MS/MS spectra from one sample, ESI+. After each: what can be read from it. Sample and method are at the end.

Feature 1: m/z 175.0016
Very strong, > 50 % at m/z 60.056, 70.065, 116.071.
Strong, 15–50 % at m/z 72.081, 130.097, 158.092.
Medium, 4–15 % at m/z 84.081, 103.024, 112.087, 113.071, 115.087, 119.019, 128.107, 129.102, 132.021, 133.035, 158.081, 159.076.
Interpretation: Not annotated. Retention time: 19 s.

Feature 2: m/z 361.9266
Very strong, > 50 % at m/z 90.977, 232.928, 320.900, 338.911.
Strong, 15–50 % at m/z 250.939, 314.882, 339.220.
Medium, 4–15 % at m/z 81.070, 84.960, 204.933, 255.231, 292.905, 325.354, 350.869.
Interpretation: Likely inorganic or metal-containing ion. Retention time: 14 s.

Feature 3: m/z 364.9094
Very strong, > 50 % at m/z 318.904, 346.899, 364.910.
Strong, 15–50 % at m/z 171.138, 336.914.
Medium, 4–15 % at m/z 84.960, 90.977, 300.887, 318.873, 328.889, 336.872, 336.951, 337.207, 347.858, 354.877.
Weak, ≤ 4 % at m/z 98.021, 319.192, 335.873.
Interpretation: Likely inorganic or metal-containing ion. Retention time: 12 s.

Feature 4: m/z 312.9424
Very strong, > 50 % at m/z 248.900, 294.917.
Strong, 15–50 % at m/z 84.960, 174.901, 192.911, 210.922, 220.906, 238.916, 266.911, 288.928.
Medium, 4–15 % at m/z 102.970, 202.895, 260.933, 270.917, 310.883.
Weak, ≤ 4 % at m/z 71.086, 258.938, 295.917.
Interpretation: Likely inorganic or metal-containing ion. Retention time: 13 s.

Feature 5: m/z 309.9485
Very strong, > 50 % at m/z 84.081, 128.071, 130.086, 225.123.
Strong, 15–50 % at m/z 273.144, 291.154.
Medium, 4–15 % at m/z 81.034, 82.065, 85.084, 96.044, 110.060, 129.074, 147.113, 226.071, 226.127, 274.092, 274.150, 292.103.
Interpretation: Likely inorganic or metal-containing ion. A better scan would help confirm this. Retention time: 14 s.

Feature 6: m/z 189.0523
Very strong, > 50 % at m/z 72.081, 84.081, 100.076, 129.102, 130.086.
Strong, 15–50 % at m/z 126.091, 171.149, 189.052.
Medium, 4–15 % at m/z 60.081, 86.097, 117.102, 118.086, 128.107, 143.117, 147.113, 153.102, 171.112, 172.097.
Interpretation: Low-mass fragments fit 100.076 C5H10NO+, 84.081 C5H10N+, 72.081 C4H10N+, 60.081 C3H10N+. Retention time: 17 s.

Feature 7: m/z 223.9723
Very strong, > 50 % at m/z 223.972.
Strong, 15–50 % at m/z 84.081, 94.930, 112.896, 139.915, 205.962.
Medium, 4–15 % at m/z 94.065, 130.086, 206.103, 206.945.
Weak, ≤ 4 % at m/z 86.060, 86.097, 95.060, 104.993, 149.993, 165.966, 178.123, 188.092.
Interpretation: Neutral losses: NH3 to 206.945, H2O to 205.962, C5H7NO3 to 94.930. Retention time: 16 s.

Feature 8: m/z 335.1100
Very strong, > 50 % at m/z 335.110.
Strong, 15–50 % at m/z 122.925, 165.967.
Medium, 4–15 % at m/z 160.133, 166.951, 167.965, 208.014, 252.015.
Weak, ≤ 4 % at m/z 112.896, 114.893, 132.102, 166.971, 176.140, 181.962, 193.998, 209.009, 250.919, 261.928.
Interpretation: Ion formula probably C15H20NaO7+. Another ion of the same compound would help confirm this. Retention time: 18 s.

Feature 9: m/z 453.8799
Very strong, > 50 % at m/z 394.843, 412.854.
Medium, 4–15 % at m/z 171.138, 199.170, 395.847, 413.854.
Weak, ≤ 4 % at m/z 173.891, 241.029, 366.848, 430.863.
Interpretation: Likely inorganic or metal-containing ion. Retention time: 11 s.

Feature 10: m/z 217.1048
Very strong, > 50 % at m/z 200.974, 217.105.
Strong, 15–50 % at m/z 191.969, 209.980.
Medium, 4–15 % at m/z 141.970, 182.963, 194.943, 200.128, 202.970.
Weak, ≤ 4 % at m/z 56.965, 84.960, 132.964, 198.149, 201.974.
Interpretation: Likely inorganic or metal-containing ion. A better scan would help confirm this. Retention time: 14 s.

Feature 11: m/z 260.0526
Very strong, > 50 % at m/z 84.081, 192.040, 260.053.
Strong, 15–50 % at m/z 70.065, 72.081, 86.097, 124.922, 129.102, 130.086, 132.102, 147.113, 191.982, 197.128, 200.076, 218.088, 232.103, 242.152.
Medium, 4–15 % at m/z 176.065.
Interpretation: Ion formula probably C8H15KNO6+. Another ion of the same compound would help confirm this. Retention time: 19 s.

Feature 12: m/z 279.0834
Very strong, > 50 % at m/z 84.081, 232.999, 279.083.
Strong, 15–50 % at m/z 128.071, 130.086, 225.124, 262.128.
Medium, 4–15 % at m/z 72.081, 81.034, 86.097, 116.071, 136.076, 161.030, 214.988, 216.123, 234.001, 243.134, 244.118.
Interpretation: Low-mass fragments fit 136.076 C8H10NO+, 128.071 C6H10NO2+, 116.071 C5H10NO2+, 81.034 C5H5O+, 72.081 C4H10N+. Retention time: 19 s.

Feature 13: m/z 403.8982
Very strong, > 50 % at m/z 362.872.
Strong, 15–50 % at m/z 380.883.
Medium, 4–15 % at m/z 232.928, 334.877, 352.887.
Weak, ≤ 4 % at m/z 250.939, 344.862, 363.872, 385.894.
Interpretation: Likely inorganic or metal-containing ion. Retention time: 12 s.

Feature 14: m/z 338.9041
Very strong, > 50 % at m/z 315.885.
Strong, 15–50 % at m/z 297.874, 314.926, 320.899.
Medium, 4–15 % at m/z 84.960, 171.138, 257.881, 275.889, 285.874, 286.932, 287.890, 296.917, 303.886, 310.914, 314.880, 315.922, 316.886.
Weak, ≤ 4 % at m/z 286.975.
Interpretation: Likely inorganic or metal-containing ion. Retention time: 13 s.

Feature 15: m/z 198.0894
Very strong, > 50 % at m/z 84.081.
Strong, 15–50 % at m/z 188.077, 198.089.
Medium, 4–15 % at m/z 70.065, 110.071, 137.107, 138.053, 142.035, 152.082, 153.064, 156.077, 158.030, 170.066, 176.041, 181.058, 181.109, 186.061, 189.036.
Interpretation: Low-mass fragments fit 84.081 C5H10N+, 70.065 C4H8N+. Retention time: 19 s.

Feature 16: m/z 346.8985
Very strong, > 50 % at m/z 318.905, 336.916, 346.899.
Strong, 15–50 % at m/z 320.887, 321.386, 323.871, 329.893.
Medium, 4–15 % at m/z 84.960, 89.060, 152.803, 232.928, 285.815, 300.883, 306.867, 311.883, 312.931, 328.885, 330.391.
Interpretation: Likely inorganic or metal-containing ion. Retention time: 12 s.

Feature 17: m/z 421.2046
Very strong, > 50 % at m/z 227.201 [C14H27O2+ loss of C3H7NaO8], 421.202 [precursor].
Strong, 15–50 % at m/z 380.903.
Medium, 4–15 % at m/z 228.207, 232.927.
Weak, ≤ 4 % at m/z 57.070, 104.924, 113.877.
Interpretation: C17H34NaO10+; most likely C17H34O10 as [M+Na]+. No structure assigned. Another ion of the same compound would help confirm this. Retention time: 13 s.

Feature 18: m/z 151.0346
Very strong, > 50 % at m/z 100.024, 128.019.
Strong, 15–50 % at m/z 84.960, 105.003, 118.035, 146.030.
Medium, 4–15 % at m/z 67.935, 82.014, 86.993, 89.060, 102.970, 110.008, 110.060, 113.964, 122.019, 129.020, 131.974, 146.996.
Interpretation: Likely magnesium adduct ion: MgC5H7N2O2+. A better scan would help confirm this. Retention time: 12 s.

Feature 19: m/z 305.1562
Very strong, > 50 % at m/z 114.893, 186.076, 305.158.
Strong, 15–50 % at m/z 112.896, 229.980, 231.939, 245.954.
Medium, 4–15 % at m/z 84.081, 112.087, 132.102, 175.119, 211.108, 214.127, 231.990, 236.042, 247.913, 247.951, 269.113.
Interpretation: Low-mass fragments fit 112.087 C5H10N3+, 84.081 C5H10N+. Retention time: 15 s.

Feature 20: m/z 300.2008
Very strong, > 50 % at m/z 89.060 [C4H9O2+ from *CCOCCO].
Strong, 15–50 % at m/z 133.086, 177.112, 248.940, 283.175 [C12H27O7+ loss of NH3].
Medium, 4–15 % at m/z 204.933, 222.943, 230.929, 232.928, 244.948, 272.941, 276.904, 276.954.
Weak, ≤ 4 % at m/z 69.070, 71.086, 81.070, 141.127, 239.149.
Interpretation: Likely Hexaethylene glycol, OCCOCCOCCOCCOCCOCCO (C12H26O7, [M+NH4]+). Retention time: 11 s.
Structure candidates for C12H26O7 [M+NH4]+, most likely first: Hexaethylene glycol, OCCOCCOCCOCCOCCOCCO (0.90); something else (0.10)

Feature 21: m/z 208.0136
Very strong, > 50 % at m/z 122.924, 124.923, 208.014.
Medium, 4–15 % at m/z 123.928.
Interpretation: Likely inorganic or metal-containing ion. Retention time: 18 s.

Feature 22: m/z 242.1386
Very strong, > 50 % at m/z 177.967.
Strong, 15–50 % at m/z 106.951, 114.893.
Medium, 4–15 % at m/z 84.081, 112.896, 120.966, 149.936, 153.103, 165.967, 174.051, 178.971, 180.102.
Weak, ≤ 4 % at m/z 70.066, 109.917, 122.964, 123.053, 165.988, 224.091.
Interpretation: Ion formula probably C12H20NO4+. Some main peaks are unassigned, so the spectrum may be mixed. Retention time: 15 s.

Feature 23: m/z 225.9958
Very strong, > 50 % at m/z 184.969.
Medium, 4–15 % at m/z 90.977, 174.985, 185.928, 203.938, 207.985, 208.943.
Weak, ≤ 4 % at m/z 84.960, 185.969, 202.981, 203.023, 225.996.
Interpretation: Likely inorganic or metal-containing ion. Retention time: 12 s.

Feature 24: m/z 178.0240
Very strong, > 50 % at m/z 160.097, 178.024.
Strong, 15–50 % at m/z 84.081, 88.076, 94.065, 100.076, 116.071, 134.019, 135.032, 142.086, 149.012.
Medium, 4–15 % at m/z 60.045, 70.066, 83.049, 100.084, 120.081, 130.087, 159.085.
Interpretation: Unknown. Retention time: 18 s.

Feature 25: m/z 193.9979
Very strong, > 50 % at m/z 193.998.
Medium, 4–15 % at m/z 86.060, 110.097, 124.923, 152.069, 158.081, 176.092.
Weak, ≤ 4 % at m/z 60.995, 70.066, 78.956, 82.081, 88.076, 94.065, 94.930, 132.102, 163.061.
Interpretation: No annotation. Retention time: 17 s.

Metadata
Organism or sample type: Homo sapiens
MS platform: Q Exactive
Study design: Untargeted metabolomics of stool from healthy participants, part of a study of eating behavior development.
This injection: extract: ethanol-water (9:1); material: stool; method: C18 RP-UHPLC, Q Exactive, positive mode; clinical group: healthy
Title: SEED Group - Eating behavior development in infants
Keywords: Metabolomics
